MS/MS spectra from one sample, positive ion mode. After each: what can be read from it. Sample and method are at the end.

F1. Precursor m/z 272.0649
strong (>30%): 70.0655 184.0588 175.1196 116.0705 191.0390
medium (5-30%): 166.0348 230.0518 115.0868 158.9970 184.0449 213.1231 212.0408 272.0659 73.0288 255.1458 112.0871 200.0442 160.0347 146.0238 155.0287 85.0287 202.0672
By mass alone: 116.0705 C5H10NO2+, 115.0868 C5H11N2O+, 112.0871 C5H10N3+, 85.0287 C4H5O2+, 73.0288 C3H5O2+, 70.0655 C4H8N+. Commonly read as 70.0655 (proline immonium), though other structures fit. No formula scored well. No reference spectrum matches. Retention time: 15 s.

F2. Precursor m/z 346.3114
strong (>30%): 346.3110 [C23H40NO+ precursor] 58.0657 [C3H8N+] 133.0649 [C9H9O+]
medium (5-30%): 212.2378 [C14H30N+] 105.0699 [C8H9+]
weak (<5%): 119.0853 [C9H11+] 95.0857 [C7H11+] 69.0703 [C5H9+] 97.1016 [C7H13+] 292.0887 96.0484 123.1165 [C9H15+] 328.8376 91.8682 50.0304 63.9599
Ion C23H40NO+, likely [M]+ of C23H40NO; structure open. Class: Benzene and substituted derivatives. Confidence 0.85. Retention time: 304 s.
Ranked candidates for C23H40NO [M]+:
  CCCCCCCCCCCC[N+](C)(C)Cc1ccc(C(C)=O)cc1 (in silico) (0.20)
  dodecyl-dimethyl-[(2R)-1-oxo-1-phenylpropan-2-yl]azanium, CCCCCCCCCCCC[N+](C)(C)C(C)C(=O)c1ccccc1 (0.03)
  other (0.77)

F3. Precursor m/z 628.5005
strong (>30%): 89.0598 [C4H9O2+] 133.0861 [C6H13O3+] 57.0705 [C4H9+]
medium (5-30%): 71.0859 [C5H11+] 85.1015 [C6H13+] 87.0442 [C4H7O2+] 69.0705 [C5H9+] 490.9492 91.8942 83.9245 55.0548 [C4H7+] 71.0333
weak (<5%): 50.9594
[M+NH4]+ of C32H66O10; a weak lead is CCCCCCCCCCCCCCOCCOCCOCCOCCOCCOCCOCCOCCOCCO or something close to it. Class: Organooxygen compounds. Confidence 0.54. Retention time: 360 s.
Ranked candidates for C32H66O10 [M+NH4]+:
  CCCCCCCCCCCCCCOCCOCCOCCOCCOCCOCCOCCOCCOCCO (0.54)
  CCCCCCCCCCCCOCCCCOCCOCCOCCOCCOCCOCCOCCOCCO (0.03)
  other (0.43)

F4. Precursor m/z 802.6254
strong (>30%): 89.0598 [C4H9O2+] 57.0704 [C4H9+] 71.0859 [C5H11+] 85.1014 [C6H13+] 117.0909 [C6H13O2+]
medium (5-30%): 73.0651 [C4H9O+] 133.0861 [C6H13O3+] 87.0443 [C4H7O2+] 97.1014 [C7H13+] 301.2732 [C18H37O3+] 257.2481 [C16H33O2+] 59.0496 [C3H7O+] 99.1171 [C7H15+] 177.1128 [C8H17O4+] 111.1167 [C8H15+] 131.1067 [C7H15O2+] 161.1161 127.1476 [C9H19+] 784.0248 69.0703 [C5H9+] 348.1905
weak (<5%): 117.0840
Tentative composition C41H88NO13+. Confidence 0.67. Retention time: 402 s.
Ranked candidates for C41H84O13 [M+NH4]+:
  CCCCCCCCCCCCCOCCOCCOCCOCCOCCOCCOCCOCCOCCOCCOCCOCCOCCCC (0.15)
  CCCCCCCCCCCCCCCCCOCCOCCOCCOCCOCCOCCOCCOCCOCCOCCOCCOCCO (0.08)
  other (0.77)

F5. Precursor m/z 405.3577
strong (>30%): 57.0704 [C4H9+] 71.0859 [C5H11+] 85.1014 [C6H13+] 59.0497 [C3H7O+] 87.0806 [C5H11O+] 103.0755 [C5H11O2+]
medium (5-30%): 69.0703 [C5H9+] 111.1169 [C8H15+] 97.1011 [C7H13+] 99.1170 [C7H15+] 271.2632 [C17H35O2+]
weak (<5%): 315.6683 83.0859 [C6H11+] 113.1328 [C8H17+] 117.0910 67.0546 264.1729 67.9524 113.0851 159.2067 89.0599 54.0391
Ion C23H49O5+, likely [M+H]+ of C23H48O5; structure open. Confidence 0.79. Retention time: 405 s.

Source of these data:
Organism: Homo sapiens
Instrument: Q Exactive
Run details: material: skin swab
Data set: Pharm vs Control Skin study
